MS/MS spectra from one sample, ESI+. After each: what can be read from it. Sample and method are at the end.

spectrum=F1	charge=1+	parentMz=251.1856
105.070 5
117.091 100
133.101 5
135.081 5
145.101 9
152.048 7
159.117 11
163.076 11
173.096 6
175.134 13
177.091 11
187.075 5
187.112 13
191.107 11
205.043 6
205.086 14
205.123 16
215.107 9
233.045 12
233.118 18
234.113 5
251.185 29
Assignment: C12H27O5+; most likely C12H26O5 as [M+H]+. No structure assigned. It comes off at 270 s.

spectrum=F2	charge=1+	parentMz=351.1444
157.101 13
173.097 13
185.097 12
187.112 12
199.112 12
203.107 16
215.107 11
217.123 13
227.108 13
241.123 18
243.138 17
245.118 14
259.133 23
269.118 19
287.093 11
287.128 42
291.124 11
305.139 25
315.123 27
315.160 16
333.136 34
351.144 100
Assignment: C18H23O7+; most likely C18H22O7 as [M+H]+. No structure assigned. It comes off at 271 s.
Peaks: 351.144: C18H23O7+ precursor | 315.123: C18H19O5+ (loss of 2 H2O) | 305.139: C17H21O5+ (loss of CH2O2) | 291.124: C16H19O5+ (loss of C2H4O2) | 287.128: C17H19O4+ (loss of CH2O2 + H2O) | 287.093: C16H15O5+ (loss of C2H8O2) | 269.118: C17H17O3+ (loss of CH6O4) | 259.133: C16H19O3+ (loss of C2H4O4) | 245.118: C15H17O3+ (loss of C3H6O4) | 243.138: C16H19O2+ (loss of C2H4O5) | 241.123: C16H17O2+ (loss of C2H6O5) | 227.108: C15H15O2+ (loss of C3H8O5) | 217.123: C14H17O2+ (loss of C4H6O5) | 215.107: C14H15O2+ (loss of C4H8O5) | 203.107: C13H15O2+ (loss of C5H8O5) | 199.112: C14H15O+ (loss of C4H8O6) | 187.112: C13H15O+ (loss of C5H8O6) | 185.097: C13H13O+ (loss of C5H10O6) | 173.097: C12H13O+ (loss of C6H10O6) | 157.101: C12H13+ (loss of C6H10O7)

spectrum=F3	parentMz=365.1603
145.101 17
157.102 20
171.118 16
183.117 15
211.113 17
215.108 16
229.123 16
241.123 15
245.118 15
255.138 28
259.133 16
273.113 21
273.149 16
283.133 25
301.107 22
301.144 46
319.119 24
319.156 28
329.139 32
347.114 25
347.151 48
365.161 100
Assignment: C19H25O7+; most likely C19H24O7 as [M+H]+. No structure assigned. It comes off at 273 s.
Peaks: 365.161: C19H25O7+ precursor | 329.139: C19H21O5+ (loss of 2 H2O) | 319.156: C18H23O5+ (loss of CH2O2) | 319.119: C17H19O6+ (loss of C2H6O) | 301.144: C18H21O4+ (loss of CH2O2 + H2O) | 301.107: C17H17O5+ (loss of C2H8O2) | 283.133: C18H19O3+ (loss of CH6O4) | 273.149: C17H21O3+ (loss of C2H4O4) | 273.113: C16H17O4+ (loss of C3H8O3) | 259.133: C16H19O3+ (loss of C3H6O4) | 255.138: C17H19O2+ (loss of C2H6O5) | 245.118: C15H17O3+ (loss of C4H8O4) | 241.123: C16H17O2+ (loss of C3H8O5) | 229.123: C15H17O2+ (loss of C4H8O5) | 215.108: C14H15O2+ (loss of C5H10O5) | 211.113: C15H15O+ (loss of C4H10O6) | 183.117: C14H15+ (loss of C5H10O7) | 171.118: C13H15+ (loss of C6H10O7) | 157.102: C12H13+ | 145.101: C11H13+

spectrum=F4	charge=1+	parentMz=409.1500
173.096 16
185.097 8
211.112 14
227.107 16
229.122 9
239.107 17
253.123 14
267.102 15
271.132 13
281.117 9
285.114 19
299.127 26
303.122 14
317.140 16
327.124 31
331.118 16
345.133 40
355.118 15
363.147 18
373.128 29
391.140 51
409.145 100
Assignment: Precursor loses H2O to 391.140, 2 H2O to 373.128, 3 H2O to 355.118, CH2O2 + H2O to 345.133. Tentative formulas, best first: C20H25O9+ (89% of fragment height). If right, neutral C20H24O9, [M+H]+. If C20H25O9+: main product ions: 391.140 C20H23O8+, 373.128 C20H21O7+, 355.118 C20H19O6+, 345.133 C19H21O6+, 331.118 C18H19O6+, 327.124 C19H19O5+, 317.140 C18H21O5+, 303.122 C17H19O5+, 285.114 C17H17O4+, 281.117 C18H17O3+, 271.132 C17H19O3+, 267.102 C17H15O3+, 253.123 C17H17O2+, 239.107 C16H15O2+, 229.122 C15H17O2+, 227.107 C15H15O2+, 211.112 C15H15O+, 185.097 C13H13O+, 173.096 C12H13O+. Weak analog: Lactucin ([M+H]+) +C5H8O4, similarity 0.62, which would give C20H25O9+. It comes off at 265 s.

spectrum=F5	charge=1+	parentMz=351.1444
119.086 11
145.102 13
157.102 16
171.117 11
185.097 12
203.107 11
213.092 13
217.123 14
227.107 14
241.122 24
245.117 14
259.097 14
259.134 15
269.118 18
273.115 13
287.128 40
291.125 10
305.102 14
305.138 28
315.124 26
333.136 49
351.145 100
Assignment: C18H23O7+; most likely C18H22O7 as [M+H]+. No structure assigned. It comes off at 264 s.
Peaks: 351.145: C18H23O7+ precursor | 315.124: C18H19O5+ (loss of 2 H2O) | 305.138: C17H21O5+ (loss of CH2O2) | 305.102: C16H17O6+ (loss of C2H6O) | 287.128: C17H19O4+ (loss of CH2O2 + H2O) | 269.118: C17H17O3+ (loss of CH6O4) | 259.134: C16H19O3+ (loss of C2H4O4) | 259.097: C15H15O4+ (loss of C3H8O3) | 245.117: C15H17O3+ (loss of C3H6O4) | 241.122: C16H17O2+ (loss of C2H6O5) | 227.107: C15H15O2+ (loss of C3H8O5) | 217.123: C14H17O2+ (loss of C4H6O5) | 213.092: C14H13O2+ (loss of C4H10O5) | 203.107: C13H15O2+ (loss of C5H8O5) | 185.097: C13H13O+ (loss of C5H10O6) | 171.117: C13H15+ (loss of C5H8O7) | 157.102: C12H13+ (loss of C6H10O7) | 145.102: C11H13+ | 119.086: C9H11+

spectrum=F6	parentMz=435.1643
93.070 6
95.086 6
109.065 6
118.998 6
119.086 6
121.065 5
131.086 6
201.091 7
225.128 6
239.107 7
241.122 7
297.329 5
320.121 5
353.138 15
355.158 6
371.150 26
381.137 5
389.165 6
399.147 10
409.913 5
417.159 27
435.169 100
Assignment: By mass alone: 131.086 C10H11+, 121.065 C8H9O+, 119.086 C9H11+, 109.065 C7H9O+, 95.086 C7H11+, 93.070 C7H9+. It comes off at 266 s.

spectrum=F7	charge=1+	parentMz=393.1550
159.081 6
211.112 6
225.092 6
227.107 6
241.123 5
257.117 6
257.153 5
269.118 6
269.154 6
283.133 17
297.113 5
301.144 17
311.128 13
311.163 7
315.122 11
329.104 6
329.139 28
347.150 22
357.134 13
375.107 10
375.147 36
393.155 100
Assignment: C20H25O8+; most likely C20H24O8 as [M+H]+. No structure assigned. It comes off at 274 s.
Peaks: 393.155: C20H25O8+ precursor | 357.134: C20H21O6+ (loss of 2 H2O) | 347.150: C19H23O6+ (loss of CH2O2) | 329.139: C19H21O5+ (loss of CH2O2 + H2O) | 329.104: C18H17O6+ (loss of C2H8O2) | 315.122: C18H19O5+ (loss of C2H6O3) | 311.128: C19H19O4+ (loss of CH6O4) | 301.144: C18H21O4+ (loss of C2H4O4) | 297.113: C18H17O4+ (loss of C2H8O4) | 283.133: C18H19O3+ (loss of C2H6O5) | 269.154: C18H21O2+ (loss of C2H4O6) | 269.118: C17H17O3+ (loss of C3H8O5) | 257.153: C17H21O2+ (loss of C3H4O6) | 257.117: C16H17O3+ (loss of C4H8O5) | 241.123: C16H17O2+ (loss of C4H8O6) | 227.107: C15H15O2+ (loss of C5H10O6) | 225.092: C15H13O2+ (loss of C5H12O6) | 211.112: C15H15O+ (loss of C5H10O7) | 159.081: C11H11O+

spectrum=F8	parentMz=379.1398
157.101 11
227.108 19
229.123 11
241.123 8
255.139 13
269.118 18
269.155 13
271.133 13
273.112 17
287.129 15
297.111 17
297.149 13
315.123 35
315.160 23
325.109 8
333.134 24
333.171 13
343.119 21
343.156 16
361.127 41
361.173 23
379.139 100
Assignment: Composition C19H23O8+; not identified further. It comes off at 265 s.
Peaks: 379.139: C19H23O8+ precursor | 343.119: C19H19O6+ (loss of 2 H2O) | 333.134: C18H21O6+ (loss of CH2O2) | 325.109: C19H17O5+ (loss of 3 H2O) | 315.123: C18H19O5+ (loss of CH2O2 + H2O) | 297.111: C18H17O4+ (loss of CH6O4) | 287.129: C17H19O4+ (loss of C2H4O4) | 273.112: C16H17O4+ (loss of C3H6O4) | 271.133: C17H19O3+ (loss of C2H4O5) | 269.118: C17H17O3+ (loss of C2H6O5) | 255.139: C17H19O2+ (loss of C2H4O6) | 241.123: C16H17O2+ (loss of C3H6O6) | 229.123: C15H17O2+ (loss of C4H6O6) | 227.108: C15H15O2+ (loss of C4H8O6) | 157.101: C12H13+

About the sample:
Source given for the study: environmental samples
Instrument: Q-Exactive
Preparation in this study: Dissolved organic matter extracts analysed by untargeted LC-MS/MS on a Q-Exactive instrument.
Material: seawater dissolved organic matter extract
Method: Q-Exactive LC-MS/MS
Title: DOM Scripps Pier - 02162016
